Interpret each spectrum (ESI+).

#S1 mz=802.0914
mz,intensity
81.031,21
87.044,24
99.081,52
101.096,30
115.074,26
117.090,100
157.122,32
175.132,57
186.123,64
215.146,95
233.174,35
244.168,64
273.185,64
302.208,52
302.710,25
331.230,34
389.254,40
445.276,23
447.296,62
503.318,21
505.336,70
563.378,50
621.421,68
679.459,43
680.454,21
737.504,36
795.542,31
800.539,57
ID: By mass alone: 99.081 C6H11O+, 87.044 C4H7O2+. RT 527 s.

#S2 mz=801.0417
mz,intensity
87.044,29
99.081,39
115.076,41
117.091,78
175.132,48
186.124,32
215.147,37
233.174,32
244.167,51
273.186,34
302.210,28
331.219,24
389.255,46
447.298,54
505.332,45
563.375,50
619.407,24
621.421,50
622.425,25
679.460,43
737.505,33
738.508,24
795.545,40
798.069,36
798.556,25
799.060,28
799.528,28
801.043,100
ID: By mass alone: 117.091 C6H13O2+, 115.076 C6H11O2+, 99.081 C6H11O+, 87.044 C4H7O2+. RT 528 s.

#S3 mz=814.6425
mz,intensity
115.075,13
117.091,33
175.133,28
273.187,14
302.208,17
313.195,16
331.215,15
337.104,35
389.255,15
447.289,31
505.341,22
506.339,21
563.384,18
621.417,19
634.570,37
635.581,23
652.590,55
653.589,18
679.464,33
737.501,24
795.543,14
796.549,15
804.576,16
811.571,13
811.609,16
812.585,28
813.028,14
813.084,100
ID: Best ion formula, uncertain: C46H88NO10+. RT 530 s.

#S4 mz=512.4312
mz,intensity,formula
81.069,10,
83.049,5,C5H7O+
89.059,7,
89.077,6,
99.041,12,
119.094,5,
121.107,5,
125.063,5,
129.054,9,C6H9O3+
133.100,22,
147.115,7,
157.101,5,C12H13+
165.125,11,
175.111,11,C12H15O+
177.113,5,
181.128,6,
193.122,29,C12H17O2+
195.136,18,
211.078,7,
211.133,100,C12H19O3+
212.134,11,
227.794,5,
229.160,7,C16H21O+
231.100,6,
233.117,30,C14H17O3+
333.181,5,
509.583,22,
510.844,5,
ID: Ion C30H58NO5+, likely [M+NH4]+ of C30H54O5; structure open. Another ion of the same compound would help confirm this. Confidence 0.81. RT 526 s.

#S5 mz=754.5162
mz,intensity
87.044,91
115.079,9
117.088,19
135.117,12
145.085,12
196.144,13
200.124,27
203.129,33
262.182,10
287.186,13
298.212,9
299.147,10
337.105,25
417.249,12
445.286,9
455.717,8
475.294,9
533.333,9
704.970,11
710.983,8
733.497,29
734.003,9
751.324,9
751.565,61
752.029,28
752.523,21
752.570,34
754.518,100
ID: By mass alone: 135.117 C10H15+, 87.044 C4H7O2+. RT 525 s.

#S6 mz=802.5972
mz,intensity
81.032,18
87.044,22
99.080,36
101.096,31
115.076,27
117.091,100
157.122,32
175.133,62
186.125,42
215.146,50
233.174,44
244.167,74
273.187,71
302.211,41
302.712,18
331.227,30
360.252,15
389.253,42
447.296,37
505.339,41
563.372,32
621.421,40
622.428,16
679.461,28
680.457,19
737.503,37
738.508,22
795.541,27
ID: By mass alone: 115.076 C6H11O2+, 87.044 C4H7O2+. RT 525 s.

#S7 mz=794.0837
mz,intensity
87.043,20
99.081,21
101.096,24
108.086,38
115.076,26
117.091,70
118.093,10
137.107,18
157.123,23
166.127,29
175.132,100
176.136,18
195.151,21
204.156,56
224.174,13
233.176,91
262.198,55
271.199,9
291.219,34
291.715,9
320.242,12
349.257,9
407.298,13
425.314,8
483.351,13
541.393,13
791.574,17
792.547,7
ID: By mass alone: 157.123 C9H17O2+, 137.107 C8H13N2+, 117.091 C6H13O2+, 115.076 C6H11O2+, 99.081 C6H11O+. RT 527 s.

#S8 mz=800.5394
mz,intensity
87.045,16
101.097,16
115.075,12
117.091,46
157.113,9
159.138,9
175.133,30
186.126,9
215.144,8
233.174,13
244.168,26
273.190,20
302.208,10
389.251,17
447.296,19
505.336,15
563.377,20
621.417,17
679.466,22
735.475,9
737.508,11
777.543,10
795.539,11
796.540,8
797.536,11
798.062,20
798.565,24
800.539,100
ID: Best ion formula, uncertain: C43H79NO10P+. This scan alone may not settle the call. RT 529 s.

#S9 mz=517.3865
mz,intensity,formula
131.086,1,C10H11+
151.114,1,
159.123,1,
171.136,1,
183.868,1,
191.104,1,
193.119,1,
194.170,1,
195.136,3,C10H20NaO2+
196.145,1,
233.084,2,
233.114,30,C12H18NaO3+
234.119,5,
235.132,5,
251.123,2,
273.184,1,
276.277,1,
373.209,1,
415.314,1,
443.373,1,
482.447,1,
482.768,1,
490.827,1,
514.536,1,
514.789,1,
515.302,2,
515.356,17,
517.387,100,C30H54NaO5+ (precursor)
ID: Ion C30H54NaO5+, likely [M+Na]+ of C30H54O5; structure open. This scan alone may not settle the call. Confidence 0.82. RT 526 s.

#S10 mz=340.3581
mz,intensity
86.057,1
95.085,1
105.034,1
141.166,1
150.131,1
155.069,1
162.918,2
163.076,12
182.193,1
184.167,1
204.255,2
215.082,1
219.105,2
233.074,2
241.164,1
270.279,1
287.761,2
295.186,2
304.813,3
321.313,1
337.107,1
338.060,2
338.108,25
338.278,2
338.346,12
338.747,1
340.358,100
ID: Best ion formula, uncertain: C22H46NO+. This spectrum alone may not be enough to confirm it. RT 532 s.

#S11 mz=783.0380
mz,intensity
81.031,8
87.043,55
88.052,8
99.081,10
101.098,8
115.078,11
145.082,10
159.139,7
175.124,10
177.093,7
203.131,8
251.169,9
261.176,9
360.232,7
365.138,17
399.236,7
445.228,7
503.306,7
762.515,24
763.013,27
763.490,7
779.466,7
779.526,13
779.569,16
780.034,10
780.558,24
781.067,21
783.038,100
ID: By mass alone: 99.081 C6H11O+, 87.043 C4H7O2+. RT 531 s.

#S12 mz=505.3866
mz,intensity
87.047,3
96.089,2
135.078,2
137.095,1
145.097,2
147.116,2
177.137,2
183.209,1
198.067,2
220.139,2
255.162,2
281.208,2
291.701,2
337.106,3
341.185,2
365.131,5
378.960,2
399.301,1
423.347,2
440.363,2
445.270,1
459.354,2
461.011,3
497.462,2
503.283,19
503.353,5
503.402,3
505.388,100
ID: By mass alone: 145.097 C6H13N2O2+. RT 528 s.

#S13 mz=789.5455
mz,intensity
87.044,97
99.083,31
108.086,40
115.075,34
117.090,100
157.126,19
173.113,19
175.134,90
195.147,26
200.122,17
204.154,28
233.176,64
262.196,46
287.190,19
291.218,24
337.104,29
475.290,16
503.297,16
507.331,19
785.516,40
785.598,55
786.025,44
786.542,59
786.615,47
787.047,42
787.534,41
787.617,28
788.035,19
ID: By mass alone: 87.044 C4H7O2+. RT 528 s.

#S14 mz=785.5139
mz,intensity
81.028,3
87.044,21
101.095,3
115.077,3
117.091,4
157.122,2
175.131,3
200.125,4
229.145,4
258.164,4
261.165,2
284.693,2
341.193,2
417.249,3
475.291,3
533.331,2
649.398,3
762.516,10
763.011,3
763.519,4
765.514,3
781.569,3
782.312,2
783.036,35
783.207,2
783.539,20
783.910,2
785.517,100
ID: By mass alone: 157.122 C9H17O2+, 87.044 C4H7O2+. RT 532 s.

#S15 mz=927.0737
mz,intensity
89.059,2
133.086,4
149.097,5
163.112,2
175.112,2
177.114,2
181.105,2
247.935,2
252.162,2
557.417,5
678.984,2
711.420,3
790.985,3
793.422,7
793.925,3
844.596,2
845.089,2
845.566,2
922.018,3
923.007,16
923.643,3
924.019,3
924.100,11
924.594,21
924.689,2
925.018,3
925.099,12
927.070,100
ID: By mass alone: 163.112 C11H15O+, 149.097 C10H13O+, 133.086 C6H13O3+, 89.059 C4H9O2+. RT 531 s.

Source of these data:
Organism or sample type: Homo sapiens
Instrument: maXis
Material: feces
Dataset: Danone fermentation study
Keywords: fecal, fermentation, fermented foods
MassIVE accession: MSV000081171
